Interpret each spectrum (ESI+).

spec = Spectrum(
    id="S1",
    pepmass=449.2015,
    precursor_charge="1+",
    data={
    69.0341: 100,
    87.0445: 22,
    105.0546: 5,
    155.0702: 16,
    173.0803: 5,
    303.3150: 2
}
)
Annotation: [M+H]+ of C20H32O11, probably CC(O)CC(=O)OC(C)CC(=O)OC(C)CC(=O)OC(C)CC(=O)OC(C)CC(=O)O. (p = 0.77). RT 236 s.
Ranked candidates for C20H32O11 [M+H]+: CC(O)CC(=O)OC(C)CC(=O)OC(C)CC(=O)OC(C)CC(=O)OC(C)CC(=O)O (0.77) | none of these (0.23)

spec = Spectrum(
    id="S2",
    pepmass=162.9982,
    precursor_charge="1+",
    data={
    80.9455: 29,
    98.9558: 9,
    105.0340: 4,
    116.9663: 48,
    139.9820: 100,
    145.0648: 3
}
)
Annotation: Likely inorganic or metal-containing ion. (p = 0.80). RT 242 s.

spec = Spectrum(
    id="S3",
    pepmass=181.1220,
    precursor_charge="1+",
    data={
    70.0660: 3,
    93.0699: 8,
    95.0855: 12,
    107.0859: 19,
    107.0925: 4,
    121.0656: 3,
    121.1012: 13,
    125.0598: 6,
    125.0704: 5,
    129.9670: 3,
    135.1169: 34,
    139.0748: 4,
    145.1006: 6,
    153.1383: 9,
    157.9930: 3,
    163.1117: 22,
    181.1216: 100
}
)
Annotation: [M+H]+ of C11H16O2; best candidate, uncertain: Dihydroactinidiolide, CC1(C)CCCC2(C)OC(=O)C=C12. (p = 0.57). RT 248 s.
Ranked candidates for C11H16O2 [M+H]+: Dihydroactinidiolide, CC1(C)CCCC2(C)OC(=O)C=C12 (0.57) | 2-(3,3-dimethyl-2-bicyclo[2.2.1]heptanylidene)acetic acid, CC1(C)C(=CC(=O)O)C2CCC1C2 (0.03) | none of these (0.40)

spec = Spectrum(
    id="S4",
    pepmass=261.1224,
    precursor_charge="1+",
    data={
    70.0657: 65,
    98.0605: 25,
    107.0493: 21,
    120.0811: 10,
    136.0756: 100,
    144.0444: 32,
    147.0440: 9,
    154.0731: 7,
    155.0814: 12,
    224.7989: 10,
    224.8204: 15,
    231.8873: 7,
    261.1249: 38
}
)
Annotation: [M+H]+ of C14H16N2O3; probably cyclo(tyrosyl-prolyl), O=C1NC(Cc2ccc(O)cc2)C(=O)N2CCCC12 or a near isomer. (p = 0.83). RT 250 s.
Ranked candidates for C14H16N2O3 [M+H]+: cyclo(tyrosyl-prolyl), O=C1NC(Cc2ccc(O)cc2)C(=O)N2CCCC12 (0.83) | O=C1NC2CCCN(C2=O)C1Cc1ccc(O)cc1 (0.11) | none of these (0.06)

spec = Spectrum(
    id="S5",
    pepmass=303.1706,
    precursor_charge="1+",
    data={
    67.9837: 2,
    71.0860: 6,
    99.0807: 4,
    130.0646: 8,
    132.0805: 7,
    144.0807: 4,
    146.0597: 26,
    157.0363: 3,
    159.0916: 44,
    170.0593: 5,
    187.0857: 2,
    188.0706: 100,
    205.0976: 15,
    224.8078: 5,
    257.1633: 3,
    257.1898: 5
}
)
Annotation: Ion C17H23N2O3+, likely [M+H]+ of C17H22N2O3; structure open. (p = 1.00). RT 253 s.
Ranked candidates for C17H22N2O3 [M+H]+: 2-(hexanoylamino)-3-(1H-indol-3-yl)propanoic acid, CCCCCC(=O)NC(Cc1c[nH]c2ccccc12)C(=O)O (in silico) (0.09) | 3-(1H-indol-3-yl)-2-(3-methylpentanoylamino)propanoic acid, CCC(C)CC(=O)NC(Cc1c[nH]c2ccccc12)C(=O)O (0.08) | CC(C)C(C)C(=O)NC(Cc1c[nH]c2ccccc12)C(=O)O (0.07) | none of these (0.76)

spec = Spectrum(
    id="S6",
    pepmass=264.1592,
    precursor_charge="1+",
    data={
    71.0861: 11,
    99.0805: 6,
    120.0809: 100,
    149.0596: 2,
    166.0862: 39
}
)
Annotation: [M+H]+ of C15H21NO3; a weak lead is 2-(4-methylpentanoylamino)-3-phenylpropanoic acid, CC(C)CCC(=O)NC(Cc1ccccc1)C(=O)O or something close to it. Likely class: Carboxylic acids and derivatives. (p = 0.51). RT 256 s.
Ranked candidates for C15H21NO3 [M+H]+: Phe-C6:0, CCCCCC(=O)NC(Cc1ccccc1)C(=O)O (0.10) | 2-(4-methylpentanoylamino)-3-phenylpropanoic acid, CC(C)CCC(=O)NC(Cc1ccccc1)C(=O)O (0.07) | none of these (0.83)

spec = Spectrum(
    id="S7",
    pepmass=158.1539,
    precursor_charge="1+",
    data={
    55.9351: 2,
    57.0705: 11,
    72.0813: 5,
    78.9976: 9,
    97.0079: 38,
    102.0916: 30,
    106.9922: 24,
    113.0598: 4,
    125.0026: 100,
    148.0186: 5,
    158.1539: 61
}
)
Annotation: Ion C9H20NO+, likely [M+H]+ of C9H19NO; structure open. Much of the strong signal is not assigned to this ion. RT 257 s.

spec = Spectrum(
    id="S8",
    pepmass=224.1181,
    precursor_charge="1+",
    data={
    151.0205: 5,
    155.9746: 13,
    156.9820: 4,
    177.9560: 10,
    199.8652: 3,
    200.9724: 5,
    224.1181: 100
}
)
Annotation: Likely inorganic or metal-containing ion. A better scan would help confirm this. (p = 0.78). RT 257 s.

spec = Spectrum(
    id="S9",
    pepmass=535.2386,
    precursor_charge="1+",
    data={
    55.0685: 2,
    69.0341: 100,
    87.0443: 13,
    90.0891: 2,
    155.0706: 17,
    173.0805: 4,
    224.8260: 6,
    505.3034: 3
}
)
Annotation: Fragment formulas: 155.0706 C8H11O3+, 87.0443 C4H7O2+, 69.0341 C4H5O+. [M+H]+ of C24H38O13, probably CC(O)CC(=O)OC(C)CC(=O)OC(C)CC(=O)OC(C)CC(=O)OC(C)CC(=O)OC(C)CC(=O)O. (p = 0.74). RT 262 s.
Ranked candidates for C24H38O13 [M+H]+: CC(O)CC(=O)OC(C)CC(=O)OC(C)CC(=O)OC(C)CC(=O)OC(C)CC(=O)OC(C)CC(=O)O (0.74) | none of these (0.26)

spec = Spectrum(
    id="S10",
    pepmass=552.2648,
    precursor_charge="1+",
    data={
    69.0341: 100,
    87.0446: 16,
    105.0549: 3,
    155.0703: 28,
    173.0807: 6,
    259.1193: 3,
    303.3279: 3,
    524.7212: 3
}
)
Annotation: [M+NH4]+ of C24H38O13, probably CC(O)CC(=O)OC(C)CC(=O)OC(C)CC(=O)OC(C)CC(=O)OC(C)CC(=O)OC(C)CC(=O)O. (p = 0.79). RT 262 s.
Ranked candidates for C24H38O13 [M+NH4]+: CC(O)CC(=O)OC(C)CC(=O)OC(C)CC(=O)OC(C)CC(=O)OC(C)CC(=O)OC(C)CC(=O)O (0.79) | none of these (0.21)

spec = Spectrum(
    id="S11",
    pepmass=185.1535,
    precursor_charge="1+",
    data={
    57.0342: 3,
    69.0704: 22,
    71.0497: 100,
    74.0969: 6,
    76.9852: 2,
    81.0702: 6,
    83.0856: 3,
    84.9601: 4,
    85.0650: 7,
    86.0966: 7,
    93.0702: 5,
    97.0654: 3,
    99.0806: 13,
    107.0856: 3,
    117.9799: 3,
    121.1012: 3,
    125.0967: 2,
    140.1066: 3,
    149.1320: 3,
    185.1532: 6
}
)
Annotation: A weak lead: FA 11:1, C11H20O2, [M+H]+. (p = 0.53). RT 263 s.

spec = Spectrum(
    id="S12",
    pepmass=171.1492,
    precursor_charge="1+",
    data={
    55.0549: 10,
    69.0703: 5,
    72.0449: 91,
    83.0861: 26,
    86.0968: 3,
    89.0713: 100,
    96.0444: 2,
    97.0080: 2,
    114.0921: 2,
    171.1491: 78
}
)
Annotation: Ion C9H19N2O+, likely [M+H]+ of C9H18N2O; structure open. (p = 0.90). RT 267 s.
Ranked candidates for C9H18N2O [M+H]+: 3-Cyclohexyl-1,1-dimethylurea, CN(C)C(=O)NC1CCCCC1 (0.28) | none of these (0.72)

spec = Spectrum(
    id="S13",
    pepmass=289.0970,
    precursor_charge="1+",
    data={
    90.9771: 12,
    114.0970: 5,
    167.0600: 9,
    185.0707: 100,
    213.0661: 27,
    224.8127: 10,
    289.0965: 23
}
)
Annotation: [M+H]+ of C18H12N2O2; best candidate, uncertain: Eudistomin y1, O=C(c1ccc(O)cc1)c1nccc2c1[nH]c1ccccc12. (p = 0.53). RT 271 s.
Ranked candidates for C18H12N2O2 [M+H]+: Eudistomin y1, O=C(c1ccc(O)cc1)c1nccc2c1[nH]c1ccccc12 (0.53) | none of these (0.47)

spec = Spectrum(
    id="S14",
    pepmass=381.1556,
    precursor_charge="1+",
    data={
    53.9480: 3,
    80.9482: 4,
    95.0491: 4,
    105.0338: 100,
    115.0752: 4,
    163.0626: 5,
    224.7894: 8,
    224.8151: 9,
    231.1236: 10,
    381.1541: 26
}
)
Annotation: Assigned ions: 231.1236 C12H15N4O+, 105.0338 C7H5O+, 95.0491 C6H7O+. Best ion formula, uncertain: C20H21N4O4+. (p = 0.64). RT 273 s.
Ranked candidates for C20H20N4O4 [M+H]+: CCC(C)C(C(=O)O)N(C(=O)c1ccccc1)C(=O)c1cccc(N=[N+]=[N-])c1 (in silico) (0.12) | none of these (0.88)

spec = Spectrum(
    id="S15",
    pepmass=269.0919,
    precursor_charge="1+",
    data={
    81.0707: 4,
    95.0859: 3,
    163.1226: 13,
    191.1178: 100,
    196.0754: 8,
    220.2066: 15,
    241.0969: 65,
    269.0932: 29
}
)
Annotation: Best ion formula, uncertain: C15H13N2O3+. This ion alone may not settle the call. RT 275 s.

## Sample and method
Source: Escherichia coli
Mass spectrometer: Q Exactive HF
Preparation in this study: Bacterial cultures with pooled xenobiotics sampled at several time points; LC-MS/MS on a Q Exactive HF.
Run details: method: Q Exactive HF; time: time point 1
Project: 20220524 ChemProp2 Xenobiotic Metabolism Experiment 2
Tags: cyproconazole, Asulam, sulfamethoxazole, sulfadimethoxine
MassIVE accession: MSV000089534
